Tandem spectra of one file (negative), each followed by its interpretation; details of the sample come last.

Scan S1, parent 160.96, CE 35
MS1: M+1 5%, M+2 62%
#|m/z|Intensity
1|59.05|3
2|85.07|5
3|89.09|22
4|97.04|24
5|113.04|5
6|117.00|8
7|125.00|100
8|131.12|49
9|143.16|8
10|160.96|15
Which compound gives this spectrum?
Best ion formula, uncertain: C6H3Cl2O-. May be an in-source fragment. Retention time: 19.5 min.

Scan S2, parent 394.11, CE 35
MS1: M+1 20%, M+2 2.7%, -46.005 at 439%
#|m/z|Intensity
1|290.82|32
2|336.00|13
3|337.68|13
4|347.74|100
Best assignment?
Best ion formula, uncertain: C17H20N3O6S-. This ion alone may not settle the call. Retention time: 19.2 min.

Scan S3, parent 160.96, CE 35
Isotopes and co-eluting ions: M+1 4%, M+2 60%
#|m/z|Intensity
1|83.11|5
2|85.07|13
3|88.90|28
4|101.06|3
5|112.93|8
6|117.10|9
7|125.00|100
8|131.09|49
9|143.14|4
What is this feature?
Best ion formula, uncertain: C6H3Cl2O-. May be an in-source fragment. Retention time: 18.9 min.

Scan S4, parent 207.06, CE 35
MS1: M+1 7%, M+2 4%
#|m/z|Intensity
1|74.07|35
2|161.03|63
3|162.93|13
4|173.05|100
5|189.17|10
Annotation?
Best ion formula, uncertain: C10H11N2OS-. May be an in-source fragment. Retention time: 19.1 min.

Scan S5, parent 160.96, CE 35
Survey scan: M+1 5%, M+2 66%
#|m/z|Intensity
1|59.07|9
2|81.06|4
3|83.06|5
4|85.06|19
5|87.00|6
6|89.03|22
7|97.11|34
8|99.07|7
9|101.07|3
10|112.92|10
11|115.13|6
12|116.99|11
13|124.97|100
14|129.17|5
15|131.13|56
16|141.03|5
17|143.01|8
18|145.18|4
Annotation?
Best ion formula, uncertain: C6H3Cl2O-. May be an in-source fragment. Retention time: 19.3 min.

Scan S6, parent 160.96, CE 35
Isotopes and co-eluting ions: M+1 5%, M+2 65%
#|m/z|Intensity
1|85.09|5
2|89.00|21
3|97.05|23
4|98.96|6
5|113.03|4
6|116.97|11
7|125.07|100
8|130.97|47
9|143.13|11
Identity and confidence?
Best ion formula, uncertain: C6H3Cl2O-. May be an in-source fragment. Retention time: 19.3 min.

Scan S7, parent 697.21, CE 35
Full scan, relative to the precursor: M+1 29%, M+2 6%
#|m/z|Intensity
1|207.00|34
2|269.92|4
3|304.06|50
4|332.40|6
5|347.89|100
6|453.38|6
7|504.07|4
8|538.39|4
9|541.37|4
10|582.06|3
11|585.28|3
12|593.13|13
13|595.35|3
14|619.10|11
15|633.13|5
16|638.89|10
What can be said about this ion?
Best ion formula, uncertain: C32H37N6O8S2-. This ion alone may not settle the call. Retention time: 18.9 min.

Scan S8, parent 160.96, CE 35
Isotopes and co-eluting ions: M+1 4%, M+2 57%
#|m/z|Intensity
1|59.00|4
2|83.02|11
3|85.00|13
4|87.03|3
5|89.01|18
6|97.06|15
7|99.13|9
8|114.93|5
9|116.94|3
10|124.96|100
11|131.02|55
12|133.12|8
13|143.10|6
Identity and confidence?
Best ion formula, uncertain: C6H3Cl2O-. May be an in-source fragment. Retention time: 19.1 min.

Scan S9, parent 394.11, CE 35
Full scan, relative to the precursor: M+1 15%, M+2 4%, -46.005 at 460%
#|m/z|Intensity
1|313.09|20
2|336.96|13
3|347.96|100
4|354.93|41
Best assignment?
Best ion formula, uncertain: C17H20N3O6S-. This ion alone may not settle the call. Retention time: 19.2 min.

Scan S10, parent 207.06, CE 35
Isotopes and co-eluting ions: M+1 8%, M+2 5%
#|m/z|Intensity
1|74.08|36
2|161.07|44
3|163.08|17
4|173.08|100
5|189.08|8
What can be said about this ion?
Best ion formula, uncertain: C10H11N2OS-. May be an in-source fragment. Retention time: 19.1 min.

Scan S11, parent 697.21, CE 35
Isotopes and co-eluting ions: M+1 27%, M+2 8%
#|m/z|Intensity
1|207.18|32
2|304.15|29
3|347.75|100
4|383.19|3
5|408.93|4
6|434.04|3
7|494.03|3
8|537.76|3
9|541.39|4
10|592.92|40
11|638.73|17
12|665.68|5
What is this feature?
Best ion formula, uncertain: C32H37N6O8S2-. This ion alone may not settle the call. Retention time: 19.1 min.

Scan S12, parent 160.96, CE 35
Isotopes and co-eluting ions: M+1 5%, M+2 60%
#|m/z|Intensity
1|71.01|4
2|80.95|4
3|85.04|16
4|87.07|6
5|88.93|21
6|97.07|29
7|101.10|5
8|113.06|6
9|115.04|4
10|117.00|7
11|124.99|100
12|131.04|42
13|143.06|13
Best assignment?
Best ion formula, uncertain: C6H3Cl2O-. May be an in-source fragment. Retention time: 19.0 min.

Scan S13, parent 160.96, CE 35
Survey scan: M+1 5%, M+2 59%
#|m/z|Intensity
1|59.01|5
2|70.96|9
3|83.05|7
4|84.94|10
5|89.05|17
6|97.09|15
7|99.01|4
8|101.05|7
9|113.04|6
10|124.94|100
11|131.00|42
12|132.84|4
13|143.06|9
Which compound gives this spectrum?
Best ion formula, uncertain: C6H3Cl2O-. May be an in-source fragment. Retention time: 19.1 min.

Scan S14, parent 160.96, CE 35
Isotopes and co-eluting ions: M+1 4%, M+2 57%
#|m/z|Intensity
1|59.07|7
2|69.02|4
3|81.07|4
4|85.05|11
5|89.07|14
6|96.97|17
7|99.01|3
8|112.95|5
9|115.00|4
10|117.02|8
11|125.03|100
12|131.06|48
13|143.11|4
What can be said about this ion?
Best ion formula, uncertain: C6H3Cl2O-. May be an in-source fragment. Retention time: 19.6 min.

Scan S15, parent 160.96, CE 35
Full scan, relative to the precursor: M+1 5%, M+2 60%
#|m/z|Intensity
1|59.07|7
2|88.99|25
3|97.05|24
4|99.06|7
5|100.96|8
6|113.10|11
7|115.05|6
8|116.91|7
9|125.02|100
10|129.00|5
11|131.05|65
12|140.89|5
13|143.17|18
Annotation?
Ion formula C6H3Cl2O-; adduct and structure open. May be an in-source fragment. Retention time: 18.9 min.

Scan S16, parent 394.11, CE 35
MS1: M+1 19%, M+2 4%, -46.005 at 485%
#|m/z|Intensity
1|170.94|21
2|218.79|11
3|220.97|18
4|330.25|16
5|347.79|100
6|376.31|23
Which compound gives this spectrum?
Best ion formula, uncertain: C17H20N3O6S-. This ion alone may not settle the call. Retention time: 19.3 min.

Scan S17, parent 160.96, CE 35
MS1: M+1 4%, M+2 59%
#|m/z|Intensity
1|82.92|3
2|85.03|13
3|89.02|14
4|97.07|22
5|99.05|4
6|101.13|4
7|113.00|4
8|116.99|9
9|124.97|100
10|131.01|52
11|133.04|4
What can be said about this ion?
Best ion formula, uncertain: C6H3Cl2O-. May be an in-source fragment. Retention time: 19.2 min.

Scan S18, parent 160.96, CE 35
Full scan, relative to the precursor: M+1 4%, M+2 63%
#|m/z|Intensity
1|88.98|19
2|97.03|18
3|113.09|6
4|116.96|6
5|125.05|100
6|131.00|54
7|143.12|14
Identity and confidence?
Best ion formula, uncertain: C6H3Cl2O-. May be an in-source fragment. Retention time: 19.3 min.

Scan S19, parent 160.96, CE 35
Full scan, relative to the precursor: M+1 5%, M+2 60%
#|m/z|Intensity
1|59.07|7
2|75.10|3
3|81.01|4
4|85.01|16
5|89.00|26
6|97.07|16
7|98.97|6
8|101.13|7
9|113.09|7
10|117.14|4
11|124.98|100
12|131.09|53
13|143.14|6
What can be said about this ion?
Best ion formula, uncertain: C6H3Cl2O-. May be an in-source fragment. Retention time: 19.2 min.

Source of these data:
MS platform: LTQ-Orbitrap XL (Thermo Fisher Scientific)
Sample metadata: blank or medium control
Title: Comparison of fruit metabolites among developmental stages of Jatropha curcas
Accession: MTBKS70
